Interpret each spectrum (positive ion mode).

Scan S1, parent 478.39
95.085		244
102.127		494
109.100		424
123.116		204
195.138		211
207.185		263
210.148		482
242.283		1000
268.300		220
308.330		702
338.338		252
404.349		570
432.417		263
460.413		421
Small ions: 123.116 C9H15+, 109.100 C8H13+, 102.127 C6H16N+, 95.085 C7H11+. No confident formula. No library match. RT 42.6 min.

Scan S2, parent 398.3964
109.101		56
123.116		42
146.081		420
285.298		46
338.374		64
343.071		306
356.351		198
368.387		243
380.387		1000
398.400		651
Small ions: 146.081 C6H12NO3+, 109.101 C8H13+. No confident formula. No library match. RT 42.7 min.

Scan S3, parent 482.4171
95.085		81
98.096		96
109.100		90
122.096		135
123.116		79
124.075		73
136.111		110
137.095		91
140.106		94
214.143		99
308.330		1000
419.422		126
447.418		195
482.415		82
Small ions: 136.111 C9H14N+, 123.116 C9H15+, 122.096 C8H12N+, 109.100 C8H13+, 98.096 C6H12N+, 95.085 C7H11+. No confident formula. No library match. RT 42.8 min.

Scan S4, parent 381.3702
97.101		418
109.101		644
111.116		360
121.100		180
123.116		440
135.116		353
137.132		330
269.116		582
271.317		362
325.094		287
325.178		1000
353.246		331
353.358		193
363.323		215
Small ions: 137.132 C10H17+, 135.116 C10H15+, 123.116 C9H15+, 121.100 C9H13+, 111.116 C8H15+, 109.101 C8H13+, 97.101 C7H13+. No confident formula. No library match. RT 42.9 min.

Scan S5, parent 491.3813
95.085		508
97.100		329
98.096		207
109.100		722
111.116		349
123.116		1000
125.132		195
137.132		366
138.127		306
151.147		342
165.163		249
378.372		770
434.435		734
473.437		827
Small ions: 165.163 C12H21+, 151.147 C11H19+, 138.127 C9H16N+, 137.132 C10H17+, 125.132 C9H17+, 123.116 C9H15+, 111.116 C8H15+, 109.100 C8H13+, 98.096 C6H12N+, 97.100 C7H13+, 95.085 C7H11+. No confident formula. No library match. RT 43.0 min.

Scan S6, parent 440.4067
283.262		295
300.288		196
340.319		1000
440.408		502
No confident formula. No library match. RT 43.4 min.

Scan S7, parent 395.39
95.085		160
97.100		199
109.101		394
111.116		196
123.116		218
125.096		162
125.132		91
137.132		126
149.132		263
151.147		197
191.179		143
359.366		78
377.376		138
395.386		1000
Small ions: 151.147 C11H19+, 149.132 C11H17+, 137.132 C10H17+, 125.132 C9H17+, 123.116 C9H15+, 111.116 C8H15+, 109.101 C8H13+, 97.100 C7H13+, 95.085 C7H11+. No confident formula. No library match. RT 43.5 min.

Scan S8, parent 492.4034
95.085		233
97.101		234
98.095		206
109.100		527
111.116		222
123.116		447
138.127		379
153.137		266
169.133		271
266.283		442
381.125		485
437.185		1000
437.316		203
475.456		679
Small ions: 169.133 C9H17N2O+, 153.137 C9H17N2+, 138.127 C9H16N+, 123.116 C9H15+, 111.116 C8H15+, 109.100 C8H13+, 98.095 C6H12N+, 97.101 C7H13+, 95.085 C7H11+. No confident formula. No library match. RT 43.5 min.

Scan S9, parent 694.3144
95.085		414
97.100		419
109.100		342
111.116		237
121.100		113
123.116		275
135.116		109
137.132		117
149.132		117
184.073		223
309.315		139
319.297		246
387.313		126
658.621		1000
Small ions: 149.132 C11H17+, 137.132 C10H17+, 135.116 C10H15+, 123.116 C9H15+, 121.100 C9H13+, 111.116 C8H15+, 109.100 C8H13+, 97.100 C7H13+, 95.085 C7H11+. No confident formula. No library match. RT 43.6 min.

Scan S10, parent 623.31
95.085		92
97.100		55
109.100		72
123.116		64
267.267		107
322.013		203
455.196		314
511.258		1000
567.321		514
Small ions: 123.116 C9H15+, 109.100 C8H13+, 97.100 C7H13+, 95.085 C7H11+. No confident formula. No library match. RT 43.7 min.

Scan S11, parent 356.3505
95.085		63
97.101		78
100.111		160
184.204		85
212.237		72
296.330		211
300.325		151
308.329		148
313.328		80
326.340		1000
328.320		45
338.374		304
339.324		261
Small ions: 100.111 C6H14N+, 97.101 C7H13+, 95.085 C7H11+. No confident formula. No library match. RT 43.8 min.

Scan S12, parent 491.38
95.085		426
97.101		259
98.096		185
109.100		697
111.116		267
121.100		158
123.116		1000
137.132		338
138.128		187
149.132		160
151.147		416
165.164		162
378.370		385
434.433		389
Small ions: 165.164 C12H21+, 151.147 C11H19+, 149.132 C11H17+, 138.128 C9H16N+, 137.132 C10H17+, 123.116 C9H15+, 121.100 C9H13+, 111.116 C8H15+, 109.100 C8H13+, 98.096 C6H12N+, 97.101 C7H13+, 95.085 C7H11+. No confident formula. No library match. RT 44.1 min.

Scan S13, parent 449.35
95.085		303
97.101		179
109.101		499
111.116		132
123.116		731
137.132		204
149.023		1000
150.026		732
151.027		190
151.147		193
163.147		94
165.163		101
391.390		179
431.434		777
Small ions: 165.163 C12H21+, 163.147 C12H19+, 151.147 C11H19+, 137.132 C10H17+, 123.116 C9H15+, 111.116 C8H15+, 109.101 C8H13+, 97.101 C7H13+, 95.085 C7H11+. No confident formula. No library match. RT 44.2 min.

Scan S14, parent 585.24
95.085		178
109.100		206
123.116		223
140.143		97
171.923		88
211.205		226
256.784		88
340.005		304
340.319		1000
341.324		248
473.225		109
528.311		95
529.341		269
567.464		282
Small ions: 140.143 C9H18N+, 123.116 C9H15+, 109.100 C8H13+, 95.085 C7H11+. No confident formula. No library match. RT 44.2 min.

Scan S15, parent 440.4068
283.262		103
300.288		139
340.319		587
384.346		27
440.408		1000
No confident formula. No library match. RT 44.3 min.

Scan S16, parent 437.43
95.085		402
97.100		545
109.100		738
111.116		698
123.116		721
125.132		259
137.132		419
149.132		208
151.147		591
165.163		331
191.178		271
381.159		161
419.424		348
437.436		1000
Small ions: 165.163 C12H21+, 151.147 C11H19+, 149.132 C11H17+, 137.132 C10H17+, 125.132 C9H17+, 123.116 C9H15+, 111.116 C8H15+, 109.100 C8H13+, 97.100 C7H13+, 95.085 C7H11+. No confident formula. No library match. RT 44.7 min.

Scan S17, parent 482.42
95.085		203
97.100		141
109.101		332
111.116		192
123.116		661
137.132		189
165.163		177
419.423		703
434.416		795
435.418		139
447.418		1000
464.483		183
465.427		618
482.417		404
Small ions: 165.163 C12H21+, 137.132 C10H17+, 123.116 C9H15+, 111.116 C8H15+, 109.101 C8H13+, 97.100 C7H13+, 95.085 C7H11+. No confident formula. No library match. RT 44.7 min.

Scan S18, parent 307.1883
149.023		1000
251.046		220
No confident formula. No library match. RT 45.0 min.

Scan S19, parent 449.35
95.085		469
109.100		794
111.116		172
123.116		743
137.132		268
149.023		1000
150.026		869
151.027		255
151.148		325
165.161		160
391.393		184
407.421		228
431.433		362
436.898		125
Small ions: 151.148 C11H19+, 137.132 C10H17+, 123.116 C9H15+, 111.116 C8H15+, 109.100 C8H13+, 95.085 C7H11+. No confident formula. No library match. RT 45.3 min.

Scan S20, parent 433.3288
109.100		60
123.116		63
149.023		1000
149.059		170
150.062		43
Small ions: 123.116 C9H15+, 109.100 C8H13+. No confident formula. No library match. RT 45.3 min.

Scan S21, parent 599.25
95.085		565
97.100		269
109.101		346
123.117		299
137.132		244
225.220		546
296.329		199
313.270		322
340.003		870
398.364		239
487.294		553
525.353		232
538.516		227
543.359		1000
Small ions: 137.132 C10H17+, 123.117 C9H15+, 109.101 C8H13+, 97.100 C7H13+, 95.085 C7H11+. No confident formula. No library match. RT 45.3 min.

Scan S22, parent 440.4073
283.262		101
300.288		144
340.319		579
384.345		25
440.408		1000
No confident formula. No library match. RT 45.4 min.

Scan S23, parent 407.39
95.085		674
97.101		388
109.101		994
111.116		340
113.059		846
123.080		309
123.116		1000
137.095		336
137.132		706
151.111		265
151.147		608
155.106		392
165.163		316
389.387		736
Small ions: 165.163 C12H21+, 151.147 C11H19+, 137.132 C10H17+, 123.116 C9H15+, 111.116 C8H15+, 109.101 C8H13+, 97.101 C7H13+, 95.085 C7H11+. No confident formula. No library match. RT 45.4 min.

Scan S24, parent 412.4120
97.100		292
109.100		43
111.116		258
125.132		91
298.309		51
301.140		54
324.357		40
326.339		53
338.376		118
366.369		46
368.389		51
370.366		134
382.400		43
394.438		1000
Small ions: 125.132 C9H17+, 111.116 C8H15+, 97.100 C7H13+. No confident formula. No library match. RT 45.5 min.

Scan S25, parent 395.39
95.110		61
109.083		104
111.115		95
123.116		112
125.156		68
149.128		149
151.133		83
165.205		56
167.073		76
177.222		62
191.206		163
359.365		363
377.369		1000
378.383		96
Small ions: 149.128 C6H17N2O2+, 123.116 C9H15+. No confident formula. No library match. RT 45.6 min.

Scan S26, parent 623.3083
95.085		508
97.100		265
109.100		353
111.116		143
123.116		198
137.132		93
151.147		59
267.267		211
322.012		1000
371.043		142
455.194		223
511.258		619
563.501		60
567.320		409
Small ions: 151.147 C11H19+, 137.132 C10H17+, 123.116 C9H15+, 111.116 C8H15+, 109.100 C8H13+, 97.100 C7H13+, 95.085 C7H11+. No confident formula. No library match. RT 45.6 min.

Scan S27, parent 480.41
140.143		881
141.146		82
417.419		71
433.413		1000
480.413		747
Small ions: 140.143 C9H18N+. No confident formula. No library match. RT 45.7 min.

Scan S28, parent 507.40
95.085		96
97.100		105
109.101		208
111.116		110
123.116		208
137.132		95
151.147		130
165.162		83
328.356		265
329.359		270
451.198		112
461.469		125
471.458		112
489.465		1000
Small ions: 165.162 C12H21+, 151.147 C11H19+, 137.132 C10H17+, 123.116 C9H15+, 111.116 C8H15+, 109.101 C8H13+, 97.100 C7H13+, 95.085 C7H11+. No confident formula. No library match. RT 46.0 min.

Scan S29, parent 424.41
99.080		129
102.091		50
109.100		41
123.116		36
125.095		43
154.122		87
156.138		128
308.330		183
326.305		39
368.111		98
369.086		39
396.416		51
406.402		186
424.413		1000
Small ions: 123.116 C9H15+, 109.100 C8H13+. No confident formula. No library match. RT 46.2 min.

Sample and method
Source: Homo sapiens
Acquired on: LTQ Orbitrap Velos
Sample: material: primary human microvascular endothelial cells; extract: MPLEx chloroform phase (lipids); time: 48 h; method: lipidomics, positive mode, HSS T3 column, LTQ Orbitrap Velos; treatment: icMERS-CoV infection
Data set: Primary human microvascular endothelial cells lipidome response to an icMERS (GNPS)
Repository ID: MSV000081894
